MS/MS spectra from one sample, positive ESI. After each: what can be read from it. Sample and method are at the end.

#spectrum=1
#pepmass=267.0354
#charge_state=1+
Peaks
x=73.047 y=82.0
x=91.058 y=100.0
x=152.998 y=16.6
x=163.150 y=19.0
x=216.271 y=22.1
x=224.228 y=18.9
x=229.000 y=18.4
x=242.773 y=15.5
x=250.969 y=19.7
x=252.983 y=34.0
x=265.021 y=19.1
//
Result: Reads as siloxane background ion. This scan alone may not settle the call. Confidence 0.93. Retention 1.9 min.

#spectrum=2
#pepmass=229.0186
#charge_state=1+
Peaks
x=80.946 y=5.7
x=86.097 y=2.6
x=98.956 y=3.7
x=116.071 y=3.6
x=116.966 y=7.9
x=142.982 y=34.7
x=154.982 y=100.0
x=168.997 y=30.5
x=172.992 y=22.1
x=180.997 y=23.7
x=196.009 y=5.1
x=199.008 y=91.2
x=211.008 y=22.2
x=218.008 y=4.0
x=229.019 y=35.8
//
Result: Losses from the precursor: H2O to 211.008, CH2O to 199.008, C2H4O2 to 168.997. Retention 2.0 min.

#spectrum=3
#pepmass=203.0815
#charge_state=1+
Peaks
x=102.929 y=5.5
x=103.050 y=19.8 (C3H7N2O2+ loss of C8H4)
x=130.056 y=4.7
x=130.065 y=26.0 (C9H8N+ loss of C2H3NO2)
x=157.076 y=100.0 (C10H9N2+ loss of CH2O2)
x=171.055 y=49.3
x=203.082 y=93.1 (C11H11N2O2+ (precursor))
//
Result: Likely formula C11H10N2O2 ([M+H]+, ion C11H11N2O2+). Confidence 0.78. Retention 1.9 min.

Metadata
Organism: Synechococcus elongatus
Acquired on: Q Exactive HF
Preparation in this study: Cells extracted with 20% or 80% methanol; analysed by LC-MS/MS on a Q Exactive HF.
This injection: genotype: wild type; extract: 80% methanol; strain: PCC 7942
Study: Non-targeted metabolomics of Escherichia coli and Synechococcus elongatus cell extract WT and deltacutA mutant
Tags: CutA, PII-like
